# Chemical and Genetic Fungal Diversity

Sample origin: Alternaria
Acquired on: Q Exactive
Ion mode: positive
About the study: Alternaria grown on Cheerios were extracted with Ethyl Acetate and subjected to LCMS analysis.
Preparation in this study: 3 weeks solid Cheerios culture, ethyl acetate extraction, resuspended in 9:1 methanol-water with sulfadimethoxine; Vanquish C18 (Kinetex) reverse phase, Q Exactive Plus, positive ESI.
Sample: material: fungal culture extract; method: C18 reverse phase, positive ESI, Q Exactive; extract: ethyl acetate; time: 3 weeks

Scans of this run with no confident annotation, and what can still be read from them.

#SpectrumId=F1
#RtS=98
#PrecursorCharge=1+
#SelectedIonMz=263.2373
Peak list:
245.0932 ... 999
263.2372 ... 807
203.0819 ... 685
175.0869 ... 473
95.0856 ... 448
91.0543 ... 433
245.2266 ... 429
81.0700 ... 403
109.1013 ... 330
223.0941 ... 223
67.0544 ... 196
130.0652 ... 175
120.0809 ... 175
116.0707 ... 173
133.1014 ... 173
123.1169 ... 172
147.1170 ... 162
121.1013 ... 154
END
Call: Precursor loses H2O to 245.2266. Fragments with one fitting formula: 147.1170 C11H15+, 133.1014 C10H13+, 123.1169 C9H15+, 121.1013 C9H13+, 109.1013 C8H13+, 95.0856 C7H11+, 91.0543 C7H7+, 81.0700 C6H9+, 67.0544 C5H7+. Commonly read as 91.0543 (benzyl or tropylium), though other structures fit.

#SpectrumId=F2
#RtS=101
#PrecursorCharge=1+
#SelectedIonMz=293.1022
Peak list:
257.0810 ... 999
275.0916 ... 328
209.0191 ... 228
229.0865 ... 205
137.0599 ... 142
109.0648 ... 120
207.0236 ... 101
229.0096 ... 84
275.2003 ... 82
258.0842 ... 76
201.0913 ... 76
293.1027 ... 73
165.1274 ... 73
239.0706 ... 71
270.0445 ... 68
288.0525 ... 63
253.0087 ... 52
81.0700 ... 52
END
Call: Tentatively Altenuene, COc1cc(O)c2c(c1)C1=CC(O)C(O)CC1(C)OC2=O (C15H16O6, [M+H]+).
Candidates for C15H16O6 [M+H]+, with the chance of each: Altenuene, COc1cc(O)c2c(c1)C1=CC(O)C(O)CC1(C)OC2=O, p=0.60; something else, p=0.40
Peak formulas, by exact mass: 81.0700: C6H9+; 109.0648: C7H9O+; 137.0599: C8H9O2+; 201.0913: C13H13O2+ loss of C2H4O4; 229.0865: C14H13O3+ loss of CH2O2 + H2O; 239.0706: C15H11O3+ loss of 3 H2O; 257.0810: C15H13O4+ loss of 2 H2O; 275.0916: C15H15O5+ loss of H2O; 293.1027: C15H17O6+ precursor

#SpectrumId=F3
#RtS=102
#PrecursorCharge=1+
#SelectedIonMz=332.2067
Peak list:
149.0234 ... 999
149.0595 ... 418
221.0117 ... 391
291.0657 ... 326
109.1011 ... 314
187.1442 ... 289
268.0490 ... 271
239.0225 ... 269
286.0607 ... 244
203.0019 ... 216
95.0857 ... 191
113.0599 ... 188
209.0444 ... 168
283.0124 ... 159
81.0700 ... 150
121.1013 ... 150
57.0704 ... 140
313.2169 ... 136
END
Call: Likely formula C16H26O6 ([M+NH4]+, ion C16H30NO6+). A better scan would help confirm this.
Peak formulas, by exact mass: 57.0704: C4H9+; 81.0700: C6H9+; 95.0857: C7H11+; 109.1011: C8H13+; 113.0599: C6H9O2+; 121.1013: C9H13+; 149.0234: C8H5O3+; 149.0595: C9H9O2+

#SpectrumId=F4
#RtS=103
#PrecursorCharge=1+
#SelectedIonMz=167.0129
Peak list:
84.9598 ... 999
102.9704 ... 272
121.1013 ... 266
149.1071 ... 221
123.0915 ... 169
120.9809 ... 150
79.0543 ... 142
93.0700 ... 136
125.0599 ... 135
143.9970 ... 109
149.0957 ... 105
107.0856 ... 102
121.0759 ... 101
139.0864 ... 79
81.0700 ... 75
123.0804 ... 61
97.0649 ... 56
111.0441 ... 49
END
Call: Probably not a sample metabolite as such: calcium adduct ion, CaC5H7N2O2+. A better scan would help confirm this.

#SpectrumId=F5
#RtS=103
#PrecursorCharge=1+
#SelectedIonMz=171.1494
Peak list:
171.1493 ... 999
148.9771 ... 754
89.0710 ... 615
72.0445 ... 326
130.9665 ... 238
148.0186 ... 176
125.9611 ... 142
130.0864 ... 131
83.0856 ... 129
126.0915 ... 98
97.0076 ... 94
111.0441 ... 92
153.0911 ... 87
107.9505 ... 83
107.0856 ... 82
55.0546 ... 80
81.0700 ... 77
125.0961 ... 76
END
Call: Best ion formula, uncertain: C9H19N2O+.

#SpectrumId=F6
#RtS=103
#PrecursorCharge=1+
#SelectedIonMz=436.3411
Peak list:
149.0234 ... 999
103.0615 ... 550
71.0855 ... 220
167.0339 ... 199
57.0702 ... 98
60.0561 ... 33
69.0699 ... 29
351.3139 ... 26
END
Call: Likely formula C26H42O4 ([M+NH4]+, ion C26H46NO4+). Likely class: Benzene and substituted derivatives.
Candidates for C26H42O4 [M+NH4]+, with the chance of each: Dinonyl phthalate, CCCCCCCCCOC(=O)c1ccccc1C(=O)OCCCCCCCCC, p=0.13; Di(2,6-dimethyl-4-heptyl) phthalate, CC(C)CC(CC(C)C)OC(=O)c1ccccc1C(=O)OC(CC(C)C)CC(C)C, p=0.04; something else, p=0.83
Peak formulas, by exact mass: 57.0702: C4H9+; 71.0855: C5H11+; 149.0234: C8H5O3+; 167.0339: C8H7O4+

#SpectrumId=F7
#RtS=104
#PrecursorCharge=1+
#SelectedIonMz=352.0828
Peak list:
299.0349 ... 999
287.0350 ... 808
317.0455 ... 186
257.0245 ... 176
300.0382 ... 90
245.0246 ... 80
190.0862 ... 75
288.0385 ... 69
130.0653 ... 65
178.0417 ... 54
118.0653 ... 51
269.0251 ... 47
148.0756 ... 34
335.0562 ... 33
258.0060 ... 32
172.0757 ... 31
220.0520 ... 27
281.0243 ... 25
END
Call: Tentatively CC(=O)Nc1ccc(C(O)C(CO)NC(=O)C(Cl)Cl)cc1 (C13H16Cl2N2O4, [M+NH4]+). Likely class: Benzene and substituted derivatives.
Candidates for C13H16Cl2N2O4 [M+NH4]+, with the chance of each: CC(=O)Nc1ccc(C(O)C(CO)NC(=O)C(Cl)Cl)cc1, p=0.67; CC(=O)Nc1cccc(C(O)C(CO)NC(=O)C(Cl)Cl)c1 (in silico), p=0.03; something else, p=0.30
Peak formulas, by exact mass: 118.0653: C8H8N+; 130.0653: C9H8N+; 178.0417: C10H9ClN+; 190.0862: C11H12NO2+; 245.0246: C10H11Cl2N2O+; 257.0245: C11H11Cl2N2O+ loss of C2H9NO3; 269.0251: C12H11Cl2N2O+ loss of CH9NO3; 287.0350: C12H13Cl2N2O2+ loss of CH7NO2; 299.0349: C13H13Cl2N2O2+ loss of 2 H2O + NH3; 317.0455: C13H15Cl2N2O3+ loss of H2O + NH3

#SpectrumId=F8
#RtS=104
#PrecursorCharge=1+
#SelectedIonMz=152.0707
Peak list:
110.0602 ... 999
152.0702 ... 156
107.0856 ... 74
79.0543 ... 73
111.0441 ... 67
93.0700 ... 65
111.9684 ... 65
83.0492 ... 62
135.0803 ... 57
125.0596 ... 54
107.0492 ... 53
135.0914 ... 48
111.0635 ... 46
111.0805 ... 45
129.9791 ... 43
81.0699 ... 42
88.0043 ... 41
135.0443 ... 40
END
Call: Tentatively Acetaminophen, CC(=O)Nc1ccc(O)cc1 (C8H9NO2, [M+H]+).
Candidates for C8H9NO2 [M+H]+, with the chance of each: Acetaminophen, CC(=O)Nc1ccc(O)cc1, p=0.51; 3-Acetamidophenol, CC(=O)Nc1cccc(O)c1, p=0.13; N-(6-oxocyclohexa-1,4-dien-1-yl)acetamide, CC(=O)NC1=CCC=CC1=O, p=0.03; something else, p=0.33
Peak formulas, by exact mass: 79.0543: C6H7+ loss of C2H3NO2; 81.0699: C6H9+ loss of C2HNO2; 83.0492: C5H7O+ loss of C3H3NO; 93.0700: C7H9+ loss of CHNO2; 107.0492: C7H7O+ loss of CH3NO; 110.0602: C6H8NO+ loss of C2H2O; 111.0441: C6H7O2+ loss of C2H3N; 125.0596: C7H9O2+ loss of HCN; 152.0702: C8H10NO2+ precursor

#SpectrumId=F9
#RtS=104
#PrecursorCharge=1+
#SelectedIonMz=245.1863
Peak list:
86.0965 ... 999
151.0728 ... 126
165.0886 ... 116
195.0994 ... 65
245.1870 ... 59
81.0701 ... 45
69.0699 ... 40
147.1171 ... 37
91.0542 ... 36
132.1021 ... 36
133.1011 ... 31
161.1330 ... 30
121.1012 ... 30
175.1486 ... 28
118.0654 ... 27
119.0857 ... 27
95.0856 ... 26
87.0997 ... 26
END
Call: Tentatively H-Leu-Ile-OH, CCC(C)C(NC(=O)C(N)CC(C)C)C(=O)O or a related isomer (C12H24N2O3, [M+H]+).
Candidates for C12H24N2O3 [M+H]+, with the chance of each: Isoleucylisoleucine, CCC(C)C(N)C(=O)NC(C(=O)O)C(C)CC, p=0.09; H-Leu-Ile-OH, CCC(C)C(NC(=O)C(N)CC(C)C)C(=O)O, p=0.08; Leucylleucine, CC(C)CC(N)C(=O)NC(CC(C)C)C(=O)O, p=0.07; H-Ile-Leu-OH, CCC(C)C(N)C(=O)NC(CC(C)C)C(=O)O, p=0.05; something else, p=0.71
Peak formulas, by exact mass: 69.0699: C5H9+; 81.0701: C6H9+; 86.0965: C5H12N+; 245.1870: C12H25N2O3+ precursor

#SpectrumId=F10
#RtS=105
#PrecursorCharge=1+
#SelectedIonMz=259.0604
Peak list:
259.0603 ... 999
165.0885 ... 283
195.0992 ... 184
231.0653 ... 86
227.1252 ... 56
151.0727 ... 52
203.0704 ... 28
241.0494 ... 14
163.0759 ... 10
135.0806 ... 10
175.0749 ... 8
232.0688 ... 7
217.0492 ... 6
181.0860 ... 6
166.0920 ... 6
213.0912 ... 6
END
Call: Composition C14H11O5+; not identified further. A better scan would help confirm this.

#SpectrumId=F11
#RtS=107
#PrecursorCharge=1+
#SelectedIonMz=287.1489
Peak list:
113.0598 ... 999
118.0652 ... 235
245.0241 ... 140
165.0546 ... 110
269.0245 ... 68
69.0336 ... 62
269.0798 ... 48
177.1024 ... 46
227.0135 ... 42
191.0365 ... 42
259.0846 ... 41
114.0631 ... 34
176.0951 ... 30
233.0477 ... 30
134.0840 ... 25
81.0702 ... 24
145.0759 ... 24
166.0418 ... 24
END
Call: Tentatively C=C(C)C(=O)OCCOCCOCCOC(=O)C(=C)C (C14H22O6, [M+H]+).
Candidates for C14H22O6 [M+H]+, with the chance of each: C=C(C)C(=O)OCCOCCOCCOC(=O)C(=C)C, p=0.62; something else, p=0.38
Peak formulas, by exact mass: 69.0336: C4H5O+; 113.0598: C6H9O2+

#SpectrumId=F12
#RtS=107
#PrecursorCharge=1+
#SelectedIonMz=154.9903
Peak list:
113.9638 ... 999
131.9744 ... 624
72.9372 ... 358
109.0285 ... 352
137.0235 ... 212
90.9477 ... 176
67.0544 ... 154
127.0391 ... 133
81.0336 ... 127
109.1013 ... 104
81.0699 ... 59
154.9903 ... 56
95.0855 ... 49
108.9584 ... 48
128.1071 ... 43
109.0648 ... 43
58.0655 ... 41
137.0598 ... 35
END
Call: Probably not a sample metabolite as such: iron adduct ion, FeC4H7N2O+.

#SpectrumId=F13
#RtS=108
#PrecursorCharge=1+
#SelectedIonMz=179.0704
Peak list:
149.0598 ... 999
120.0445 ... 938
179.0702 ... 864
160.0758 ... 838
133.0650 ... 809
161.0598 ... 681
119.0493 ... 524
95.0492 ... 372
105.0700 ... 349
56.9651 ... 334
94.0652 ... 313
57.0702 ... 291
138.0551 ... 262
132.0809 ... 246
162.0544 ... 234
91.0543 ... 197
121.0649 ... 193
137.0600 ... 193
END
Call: Likely formula C10H10O3 ([M+H]+, ion C10H11O3+).
Peak formulas, by exact mass: 91.0543: C7H7+ loss of C3H4O3; 95.0492: C6H7O+ loss of C4H4O2; 105.0700: C8H9+ loss of C2H2O3; 119.0493: C8H7O+ loss of C2H4O2; 121.0649: C8H9O+ loss of C2H2O2; 133.0650: C9H9O+ loss of CH2O2; 137.0600: C8H9O2+ loss of C2H2O; 149.0598: C9H9O2+ loss of CH2O; 161.0598: C10H9O2+ loss of H2O; 179.0702: C10H11O3+ precursor

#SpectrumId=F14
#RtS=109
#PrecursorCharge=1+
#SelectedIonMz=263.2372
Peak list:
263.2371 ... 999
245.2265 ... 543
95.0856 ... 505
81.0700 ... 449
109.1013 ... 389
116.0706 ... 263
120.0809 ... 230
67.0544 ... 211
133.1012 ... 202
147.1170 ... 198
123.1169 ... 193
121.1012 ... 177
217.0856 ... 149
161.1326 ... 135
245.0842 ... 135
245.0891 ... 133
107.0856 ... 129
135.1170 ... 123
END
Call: Precursor loses H2O to 245.2265. Fragments with one fitting formula: 161.1326 C12H17+, 147.1170 C11H15+, 135.1170 C10H15+, 133.1012 C10H13+, 123.1169 C9H15+, 121.1012 C9H13+, 109.1013 C8H13+, 107.0856 C8H11+, 95.0856 C7H11+, 81.0700 C6H9+, 67.0544 C5H7+.

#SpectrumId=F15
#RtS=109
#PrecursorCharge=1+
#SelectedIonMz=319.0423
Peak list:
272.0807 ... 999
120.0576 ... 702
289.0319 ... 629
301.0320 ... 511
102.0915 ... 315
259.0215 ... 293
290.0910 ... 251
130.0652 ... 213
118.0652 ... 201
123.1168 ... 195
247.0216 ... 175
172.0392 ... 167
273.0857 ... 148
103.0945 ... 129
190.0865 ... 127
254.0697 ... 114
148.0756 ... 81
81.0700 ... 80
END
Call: Best ion formula, uncertain: C13H12NaO8+. A better scan would help confirm this. Much of the strong signal is not assigned to this ion.

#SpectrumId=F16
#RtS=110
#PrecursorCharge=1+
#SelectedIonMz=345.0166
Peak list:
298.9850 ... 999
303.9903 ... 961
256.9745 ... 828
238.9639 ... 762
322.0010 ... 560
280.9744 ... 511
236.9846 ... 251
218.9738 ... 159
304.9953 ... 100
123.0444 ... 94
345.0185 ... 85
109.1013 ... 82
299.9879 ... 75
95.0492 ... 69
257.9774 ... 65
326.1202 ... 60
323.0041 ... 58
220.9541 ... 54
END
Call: Likely inorganic or metal-containing ion.

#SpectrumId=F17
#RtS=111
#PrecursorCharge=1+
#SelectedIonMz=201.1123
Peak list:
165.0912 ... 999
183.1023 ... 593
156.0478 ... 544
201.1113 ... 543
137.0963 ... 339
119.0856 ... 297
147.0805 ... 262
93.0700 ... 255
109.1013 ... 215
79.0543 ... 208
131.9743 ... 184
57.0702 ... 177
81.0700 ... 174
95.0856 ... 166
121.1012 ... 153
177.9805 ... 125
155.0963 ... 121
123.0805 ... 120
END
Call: Precursor loses H2O to 183.1023, 2 H2O to 165.0912, 3 H2O to 147.0805, CH2O2 + H2O to 137.0963. Fragments with one fitting formula: 137.0963 C9H13O+, 123.0805 C8H11O+, 121.1012 C9H13+, 109.1013 C8H13+, 95.0856 C7H11+, 93.0700 C7H9+, 81.0700 C6H9+, 79.0543 C6H7+, 57.0702 C4H9+.

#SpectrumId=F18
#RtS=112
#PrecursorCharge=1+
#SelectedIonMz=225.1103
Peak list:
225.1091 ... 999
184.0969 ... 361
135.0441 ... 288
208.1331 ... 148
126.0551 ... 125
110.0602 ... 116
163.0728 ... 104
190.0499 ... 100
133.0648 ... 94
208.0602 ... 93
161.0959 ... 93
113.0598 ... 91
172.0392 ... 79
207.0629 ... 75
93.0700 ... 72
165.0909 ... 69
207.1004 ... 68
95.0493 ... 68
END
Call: Best ion formula, uncertain: C10H18NaO4+. A better scan would help confirm this.

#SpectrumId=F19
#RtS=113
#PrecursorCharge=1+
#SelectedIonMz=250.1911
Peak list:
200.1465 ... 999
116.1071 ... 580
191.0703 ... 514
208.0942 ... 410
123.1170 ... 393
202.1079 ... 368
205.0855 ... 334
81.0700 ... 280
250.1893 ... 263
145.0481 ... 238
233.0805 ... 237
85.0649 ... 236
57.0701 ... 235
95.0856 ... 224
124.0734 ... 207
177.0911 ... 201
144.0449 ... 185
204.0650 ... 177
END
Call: Fragments with one fitting formula: 123.1170 C9H15+, 116.1071 C6H14NO+, 95.0856 C7H11+, 85.0649 C5H9O+, 81.0700 C6H9+, 57.0701 C4H9+.

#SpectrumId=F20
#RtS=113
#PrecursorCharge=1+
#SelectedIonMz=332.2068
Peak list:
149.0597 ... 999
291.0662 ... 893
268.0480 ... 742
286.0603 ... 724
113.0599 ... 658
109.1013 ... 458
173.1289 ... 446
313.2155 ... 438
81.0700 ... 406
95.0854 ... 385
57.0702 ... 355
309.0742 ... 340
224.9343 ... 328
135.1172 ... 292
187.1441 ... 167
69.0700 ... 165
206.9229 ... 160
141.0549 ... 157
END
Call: Best ion formula, uncertain: C16H30NO6+. A better scan would help confirm this.

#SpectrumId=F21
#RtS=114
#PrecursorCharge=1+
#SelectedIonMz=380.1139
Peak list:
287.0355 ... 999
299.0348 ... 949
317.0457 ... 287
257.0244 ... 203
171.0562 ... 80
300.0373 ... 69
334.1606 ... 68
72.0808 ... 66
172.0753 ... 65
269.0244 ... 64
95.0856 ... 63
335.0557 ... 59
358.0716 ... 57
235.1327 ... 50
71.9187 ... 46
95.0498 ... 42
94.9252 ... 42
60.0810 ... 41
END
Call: Fragments with one fitting formula: 95.0856 C7H11+, 72.0808 C4H10N+. Candidate ion formulas, none certain: C19H20ClN3NaO2+, score 0.21.

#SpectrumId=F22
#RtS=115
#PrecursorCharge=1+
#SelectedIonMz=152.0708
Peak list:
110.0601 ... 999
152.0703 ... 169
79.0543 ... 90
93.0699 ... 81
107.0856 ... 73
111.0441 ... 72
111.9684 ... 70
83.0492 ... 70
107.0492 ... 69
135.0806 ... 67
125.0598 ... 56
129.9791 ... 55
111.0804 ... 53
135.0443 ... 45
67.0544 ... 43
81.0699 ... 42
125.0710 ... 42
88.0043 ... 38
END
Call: Tentatively Acetaminophen, CC(=O)Nc1ccc(O)cc1 (C8H9NO2, [M+H]+).
Candidates for C8H9NO2 [M+H]+, with the chance of each: Acetaminophen, CC(=O)Nc1ccc(O)cc1, p=0.51; 3-Acetamidophenol, CC(=O)Nc1cccc(O)c1, p=0.13; N-(6-oxocyclohexa-1,4-dien-1-yl)acetamide, CC(=O)NC1=CCC=CC1=O, p=0.03; something else, p=0.33
Peak formulas, by exact mass: 67.0544: C5H7+ loss of C3H3NO2; 79.0543: C6H7+ loss of C2H3NO2; 81.0699: C6H9+ loss of C2HNO2; 83.0492: C5H7O+ loss of C3H3NO; 93.0699: C7H9+ loss of CHNO2; 107.0492: C7H7O+ loss of CH3NO; 110.0601: C6H8NO+ loss of C2H2O; 111.0441: C6H7O2+ loss of C2H3N; 125.0598: C7H9O2+ loss of HCN; 135.0443: C8H7O2+ loss of NH3; 152.0703: C8H10NO2+ precursor

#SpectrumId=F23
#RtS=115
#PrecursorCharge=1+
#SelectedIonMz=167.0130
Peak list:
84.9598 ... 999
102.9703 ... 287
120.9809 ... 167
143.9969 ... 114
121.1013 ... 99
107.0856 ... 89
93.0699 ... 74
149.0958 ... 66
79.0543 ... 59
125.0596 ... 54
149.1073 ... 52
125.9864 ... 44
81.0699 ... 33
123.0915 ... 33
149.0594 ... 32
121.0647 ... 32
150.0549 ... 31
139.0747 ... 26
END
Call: Likely inorganic or metal-containing ion.

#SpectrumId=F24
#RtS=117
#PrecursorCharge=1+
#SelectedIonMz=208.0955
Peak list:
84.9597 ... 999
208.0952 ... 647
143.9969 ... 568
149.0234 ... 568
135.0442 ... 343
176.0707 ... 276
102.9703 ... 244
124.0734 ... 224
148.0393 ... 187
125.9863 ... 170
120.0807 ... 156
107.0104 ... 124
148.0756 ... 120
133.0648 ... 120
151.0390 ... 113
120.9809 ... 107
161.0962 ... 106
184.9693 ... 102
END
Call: Precursor loses C2H4O2 to 148.0756. Fragments with one fitting formula: 120.0807 C8H10N+. Commonly read as 120.0807 (phenylalanine immonium), though other structures fit.

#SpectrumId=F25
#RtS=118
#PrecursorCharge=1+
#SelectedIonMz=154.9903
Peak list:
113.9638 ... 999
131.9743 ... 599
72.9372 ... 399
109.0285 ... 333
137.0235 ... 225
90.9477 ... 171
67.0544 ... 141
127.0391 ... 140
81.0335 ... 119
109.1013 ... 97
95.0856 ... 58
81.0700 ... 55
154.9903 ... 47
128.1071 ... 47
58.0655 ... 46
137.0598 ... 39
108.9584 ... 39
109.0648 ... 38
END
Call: Probably not a sample metabolite as such: iron adduct ion, FeC4H7N2O+.
